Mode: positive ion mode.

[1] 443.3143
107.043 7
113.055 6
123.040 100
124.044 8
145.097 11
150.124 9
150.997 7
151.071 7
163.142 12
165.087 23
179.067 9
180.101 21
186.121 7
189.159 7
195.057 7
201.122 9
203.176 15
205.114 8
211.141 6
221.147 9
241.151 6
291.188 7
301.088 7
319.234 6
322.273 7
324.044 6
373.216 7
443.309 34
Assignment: Ion formula probably C28H43O4+. A better scan would help confirm this. Some main peaks are unassigned, so the spectrum may be mixed. RT 7.7 min.

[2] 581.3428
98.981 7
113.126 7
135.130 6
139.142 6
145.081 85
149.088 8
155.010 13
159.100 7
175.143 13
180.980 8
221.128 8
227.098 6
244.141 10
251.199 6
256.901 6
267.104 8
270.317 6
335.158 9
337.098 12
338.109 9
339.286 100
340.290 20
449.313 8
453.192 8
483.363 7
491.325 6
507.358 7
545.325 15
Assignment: Ion formula probably C28H54O10P+. RT 7.8 min.

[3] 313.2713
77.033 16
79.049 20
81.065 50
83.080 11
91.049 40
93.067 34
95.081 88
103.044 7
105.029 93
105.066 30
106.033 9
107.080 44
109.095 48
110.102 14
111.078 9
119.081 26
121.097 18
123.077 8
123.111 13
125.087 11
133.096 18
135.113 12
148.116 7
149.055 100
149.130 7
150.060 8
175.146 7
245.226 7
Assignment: Ion formula probably C19H37O3+. A better scan would help confirm this. Some main peaks are unassigned, so the spectrum may be mixed. RT 8.0 min.

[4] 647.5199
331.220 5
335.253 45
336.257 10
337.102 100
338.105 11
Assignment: Composition C38H72NaO6+; not identified further. RT 8.0 min.

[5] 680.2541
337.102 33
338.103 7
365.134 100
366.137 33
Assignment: Ranked ion formulas (unconfirmed): C32H42NO15+ (score 0.29, explains 100%). RT 8.0 min.

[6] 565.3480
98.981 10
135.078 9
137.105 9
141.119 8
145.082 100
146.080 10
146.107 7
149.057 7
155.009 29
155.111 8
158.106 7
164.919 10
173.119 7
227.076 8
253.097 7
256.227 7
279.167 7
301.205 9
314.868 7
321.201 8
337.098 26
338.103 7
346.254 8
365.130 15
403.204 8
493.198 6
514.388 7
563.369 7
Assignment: Ion formula probably C28H54O9P+. A better scan would help confirm this. Some main peaks are unassigned, so the spectrum may be mixed. RT 8.0 min.

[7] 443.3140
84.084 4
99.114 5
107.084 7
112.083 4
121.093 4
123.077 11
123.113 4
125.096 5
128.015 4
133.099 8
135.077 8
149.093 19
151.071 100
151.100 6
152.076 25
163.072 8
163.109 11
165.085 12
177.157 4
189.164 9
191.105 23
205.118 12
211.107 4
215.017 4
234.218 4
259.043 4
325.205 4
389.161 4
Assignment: Ion formula probably C28H43O4+. Some main peaks are unassigned, so the spectrum may be mixed. RT 8.2 min.

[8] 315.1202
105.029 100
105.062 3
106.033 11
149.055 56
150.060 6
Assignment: Ion formula probably C18H19O5+. A better scan would help confirm this. Some main peaks are unassigned, so the spectrum may be mixed. RT 8.2 min.

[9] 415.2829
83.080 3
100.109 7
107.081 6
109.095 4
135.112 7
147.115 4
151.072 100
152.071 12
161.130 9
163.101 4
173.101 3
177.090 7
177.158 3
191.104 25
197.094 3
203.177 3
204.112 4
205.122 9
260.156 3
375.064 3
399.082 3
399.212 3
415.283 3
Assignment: Ion formula probably C26H39O4+. Some main peaks are unassigned, so the spectrum may be mixed. RT 8.3 min.

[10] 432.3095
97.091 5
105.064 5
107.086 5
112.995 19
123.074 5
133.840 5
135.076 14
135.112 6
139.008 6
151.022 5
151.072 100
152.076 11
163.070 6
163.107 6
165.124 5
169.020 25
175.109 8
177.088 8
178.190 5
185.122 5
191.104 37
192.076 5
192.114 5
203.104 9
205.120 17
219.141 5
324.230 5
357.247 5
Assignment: Composition C26H42NO4+; not identified further. Some main peaks are unassigned, so the spectrum may be mixed. RT 8.3 min.

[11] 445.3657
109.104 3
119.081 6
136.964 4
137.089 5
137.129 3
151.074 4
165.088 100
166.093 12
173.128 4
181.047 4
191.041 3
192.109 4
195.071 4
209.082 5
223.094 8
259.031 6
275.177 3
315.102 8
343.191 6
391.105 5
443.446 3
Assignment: Composition C29H49O3+; not identified further. Some main peaks are unassigned, so the spectrum may be mixed. RT 8.4 min.

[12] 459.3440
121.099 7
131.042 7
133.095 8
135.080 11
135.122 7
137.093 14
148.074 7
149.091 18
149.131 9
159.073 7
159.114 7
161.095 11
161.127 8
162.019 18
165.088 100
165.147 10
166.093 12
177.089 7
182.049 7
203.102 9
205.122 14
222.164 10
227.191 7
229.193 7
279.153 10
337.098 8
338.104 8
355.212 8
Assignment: Ion formula probably C29H47O4+. Likely class: Prenol lipids. Estimated probability 0.56. RT 8.4 min.
Fragment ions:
- 229.193 C17H25+
- 177.089 C11H13O2+
- 165.088 C10H13O2+
- 161.095 C11H13O+
- 149.131 C11H17+

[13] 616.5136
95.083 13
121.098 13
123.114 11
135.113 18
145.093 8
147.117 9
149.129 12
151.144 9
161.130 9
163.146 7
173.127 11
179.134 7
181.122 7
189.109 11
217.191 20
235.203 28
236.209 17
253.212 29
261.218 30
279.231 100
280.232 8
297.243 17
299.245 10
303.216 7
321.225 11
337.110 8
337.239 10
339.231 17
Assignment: Ion formula probably C35H70NO7+. RT 8.5 min.
Fragment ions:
- 321.225 C16H33O6+
- 297.243 C21H31N+•
- 279.231 C18H31O2+
- 261.218 C18H29O+
- 253.212 C16H29O2+
- 235.203 C16H27O+
- 189.109 C9H17O4+
- 163.146 C12H19+
- 161.130 C12H17+

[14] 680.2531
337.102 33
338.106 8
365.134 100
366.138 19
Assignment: Ranked ion formulas (unconfirmed): C32H42NO15+ (score 0.44, explains 93%). RT 8.6 min.

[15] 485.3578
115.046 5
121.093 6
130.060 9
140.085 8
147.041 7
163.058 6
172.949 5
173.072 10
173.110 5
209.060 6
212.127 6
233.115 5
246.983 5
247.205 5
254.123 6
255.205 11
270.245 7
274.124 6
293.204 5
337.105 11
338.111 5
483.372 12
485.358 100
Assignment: Ion formula probably C29H50NaO4+. This ion alone may not settle the call. RT 8.6 min.

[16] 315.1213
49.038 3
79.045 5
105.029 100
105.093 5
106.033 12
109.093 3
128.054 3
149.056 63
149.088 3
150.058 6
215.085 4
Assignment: Ion formula probably C18H19O5+. This spectrum alone may not be enough to confirm it. Some main peaks are unassigned, so the spectrum may be mixed. RT 8.7 min.

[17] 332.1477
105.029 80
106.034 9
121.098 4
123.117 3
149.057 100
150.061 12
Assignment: Ion formula probably C18H22NO5+. This spectrum alone may not be enough to confirm it. Some main peaks are unassigned, so the spectrum may be mixed. RT 8.7 min.

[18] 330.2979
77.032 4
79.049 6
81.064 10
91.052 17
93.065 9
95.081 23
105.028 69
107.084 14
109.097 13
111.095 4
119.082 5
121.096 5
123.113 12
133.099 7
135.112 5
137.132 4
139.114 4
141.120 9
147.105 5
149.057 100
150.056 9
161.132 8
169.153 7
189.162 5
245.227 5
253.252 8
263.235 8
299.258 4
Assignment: Fragments with one fitting formula: 107.084 C8H11+. RT 8.7 min.

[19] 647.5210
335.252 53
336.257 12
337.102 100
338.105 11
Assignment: Composition C38H72NaO6+; not identified further. RT 8.7 min.

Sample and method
Organism or sample type: Mus musculus
MS platform: maXis
Preparation in this study: Feces extracted overnight in 70:30 methanol-water, homogenized; C18 HPLC or UPLC with water-acetonitrile 0.1% formic acid gradient; Bruker maXis qTOF, positive-ion data-dependent MS/MS.
Run details: strain: C57BL/6NHsd; material: feces
Study: Letrozole Treated Mice Fecal Metabolome
